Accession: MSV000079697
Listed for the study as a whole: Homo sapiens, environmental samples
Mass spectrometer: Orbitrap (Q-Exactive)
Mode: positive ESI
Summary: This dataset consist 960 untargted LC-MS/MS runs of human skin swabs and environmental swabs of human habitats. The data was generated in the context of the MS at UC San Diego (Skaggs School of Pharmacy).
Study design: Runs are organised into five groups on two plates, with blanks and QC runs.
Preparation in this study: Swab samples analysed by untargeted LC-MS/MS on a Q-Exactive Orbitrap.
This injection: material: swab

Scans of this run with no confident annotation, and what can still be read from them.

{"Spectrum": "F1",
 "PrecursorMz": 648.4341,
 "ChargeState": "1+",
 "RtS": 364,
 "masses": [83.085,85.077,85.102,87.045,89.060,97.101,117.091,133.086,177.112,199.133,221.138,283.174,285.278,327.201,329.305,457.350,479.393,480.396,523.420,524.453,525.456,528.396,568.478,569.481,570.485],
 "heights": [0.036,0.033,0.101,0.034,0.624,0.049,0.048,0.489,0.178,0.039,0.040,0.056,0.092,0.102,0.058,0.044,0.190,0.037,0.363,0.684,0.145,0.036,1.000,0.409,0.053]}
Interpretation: Mass differences fit SO3 to 568.478. By mass alone: 133.086 C6H13O3+, 89.060 C4H9O2+, 85.102 C6H13+. Commonly read as 133.086 (polyethylene glycol unit), 89.060 (polyethylene glycol unit), though other structures fit.

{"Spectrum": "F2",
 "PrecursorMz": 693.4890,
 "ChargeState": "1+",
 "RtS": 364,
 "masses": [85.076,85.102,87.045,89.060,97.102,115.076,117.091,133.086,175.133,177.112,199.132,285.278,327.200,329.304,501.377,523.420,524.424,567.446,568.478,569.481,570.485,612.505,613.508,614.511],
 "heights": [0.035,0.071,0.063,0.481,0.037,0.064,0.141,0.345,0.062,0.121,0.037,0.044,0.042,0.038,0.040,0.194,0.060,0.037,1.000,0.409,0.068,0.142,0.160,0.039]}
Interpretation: By mass alone: 133.086 C6H13O3+, 117.091 C6H13O2+, 115.076 C6H11O2+, 89.060 C4H9O2+, 87.045 C4H7O2+, 85.102 C6H13+. Commonly read as 133.086 (polyethylene glycol unit), 89.060 (polyethylene glycol unit), though other structures fit.

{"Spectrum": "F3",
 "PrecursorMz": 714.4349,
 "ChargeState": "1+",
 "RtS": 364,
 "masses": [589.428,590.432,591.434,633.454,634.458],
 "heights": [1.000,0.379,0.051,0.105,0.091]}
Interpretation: Candidate ion formulas, none certain: C37H65NO10P+, score 0.09.

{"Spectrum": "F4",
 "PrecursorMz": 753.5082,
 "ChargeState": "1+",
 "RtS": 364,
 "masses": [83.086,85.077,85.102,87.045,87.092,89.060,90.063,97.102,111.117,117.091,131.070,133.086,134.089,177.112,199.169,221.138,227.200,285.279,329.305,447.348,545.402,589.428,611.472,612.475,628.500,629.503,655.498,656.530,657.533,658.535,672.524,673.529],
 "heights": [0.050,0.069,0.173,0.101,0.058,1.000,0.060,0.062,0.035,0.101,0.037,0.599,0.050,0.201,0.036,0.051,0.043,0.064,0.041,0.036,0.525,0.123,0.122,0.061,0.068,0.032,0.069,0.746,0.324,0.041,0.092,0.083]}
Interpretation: By mass alone: 133.086 C6H13O3+, 117.091 C6H13O2+, 97.102 C7H13+, 89.060 C4H9O2+, 87.092 C4H11N2+, 87.045 C4H7O2+, 85.102 C6H13+, 85.077 C4H9N2+, 83.086 C6H11+. Commonly read as 133.086 (polyethylene glycol unit), 89.060 (polyethylene glycol unit), though other structures fit.

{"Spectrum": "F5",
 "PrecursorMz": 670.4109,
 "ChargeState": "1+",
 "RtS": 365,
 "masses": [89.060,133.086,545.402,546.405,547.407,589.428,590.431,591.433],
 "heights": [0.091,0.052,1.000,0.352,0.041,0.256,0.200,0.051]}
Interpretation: By mass alone: 133.086 C6H13O3+, 89.060 C4H9O2+.

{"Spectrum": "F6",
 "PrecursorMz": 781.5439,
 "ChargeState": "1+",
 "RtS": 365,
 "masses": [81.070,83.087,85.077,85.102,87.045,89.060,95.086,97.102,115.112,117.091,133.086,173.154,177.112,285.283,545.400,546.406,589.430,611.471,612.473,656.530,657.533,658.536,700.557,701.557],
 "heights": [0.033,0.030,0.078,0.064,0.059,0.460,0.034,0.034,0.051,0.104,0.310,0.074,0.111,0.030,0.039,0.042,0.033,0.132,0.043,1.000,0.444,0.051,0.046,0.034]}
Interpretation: By mass alone: 133.086 C6H13O3+, 117.091 C6H13O2+, 115.112 C7H15O+, 89.060 C4H9O2+, 87.045 C4H7O2+, 85.102 C6H13+, 85.077 C4H9N2+. Commonly read as 133.086 (polyethylene glycol unit), 89.060 (polyethylene glycol unit), though other structures fit.

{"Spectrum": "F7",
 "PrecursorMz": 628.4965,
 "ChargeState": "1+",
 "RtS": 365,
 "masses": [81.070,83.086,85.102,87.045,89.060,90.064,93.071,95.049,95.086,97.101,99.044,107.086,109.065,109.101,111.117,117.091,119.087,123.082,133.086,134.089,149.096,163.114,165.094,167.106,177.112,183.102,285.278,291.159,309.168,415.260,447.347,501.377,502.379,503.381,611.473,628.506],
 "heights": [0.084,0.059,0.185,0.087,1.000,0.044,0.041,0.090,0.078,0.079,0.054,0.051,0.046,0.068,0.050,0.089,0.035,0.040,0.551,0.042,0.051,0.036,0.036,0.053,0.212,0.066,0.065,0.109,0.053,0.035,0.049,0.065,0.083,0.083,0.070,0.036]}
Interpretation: Ion C32H70NO10+, likely [M+NH4]+ of C32H66O10; structure open. This scan alone may not settle the call. Estimated probability 0.78.
Fragment ions: 628.506 C32H70NO10+ precursor; 611.473 C32H67O10+ (loss of NH3); 291.159 C17H23O4+; 285.278 C18H37O2+; 183.102 C10H15O3+; 177.112 C8H17O4+; 167.106 C10H15O2+; 149.096 C10H13O+; 133.086 C6H13O3+; 117.091 C6H13O2+; 111.117 C8H15+; 109.101 C8H13+; 109.065 C7H9O+; 107.086 C8H11+; 99.044 C5H7O2+; 97.101 C7H13+; 95.086 C7H11+; 95.049 C6H7O+; 89.060 C4H9O2+; 87.045 C4H7O2+; 85.102 C6H13+; 83.086 C6H11+; 81.070 C6H9+
Candidates for C32H66O10 [M+NH4]+, with the chance of each: CCCCCCCCCCCCCCOCCOCCOCCOCCOCCOCCOCCOCCOCCO, p=0.30; something else, p=0.70

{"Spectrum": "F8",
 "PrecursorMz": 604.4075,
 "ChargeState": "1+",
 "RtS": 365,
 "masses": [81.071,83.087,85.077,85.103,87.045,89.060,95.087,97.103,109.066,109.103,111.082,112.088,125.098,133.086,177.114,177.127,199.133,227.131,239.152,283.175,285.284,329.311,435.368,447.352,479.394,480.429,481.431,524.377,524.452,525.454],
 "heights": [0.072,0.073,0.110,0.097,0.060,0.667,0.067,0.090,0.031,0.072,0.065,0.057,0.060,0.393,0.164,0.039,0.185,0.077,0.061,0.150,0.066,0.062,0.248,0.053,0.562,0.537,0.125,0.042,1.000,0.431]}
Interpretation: Tentative composition C28H62NO10S+. The call may need more than this one scan. Estimated probability 0.54.
Fragment ions: 479.394 C26H55O7+ (loss of C2H7NO3S); 447.352 C25H51O4S+ (loss of C3H11NO6); 435.368 C24H51O6+ (loss of C4H11NO4S); 283.175 C12H27O7+; 199.133 C11H19O3+; 177.114 C11H15NO+•; 133.086 C6H13O3+; 89.060 C4H9O2+
Candidates for C28H58O10S [M+NH4]+, with the chance of each: CCCCCCCCCCCCCCCCOCCOCCOCCOCCOCCOCCOS(=O)(=O)O, p=0.30; something else, p=0.70
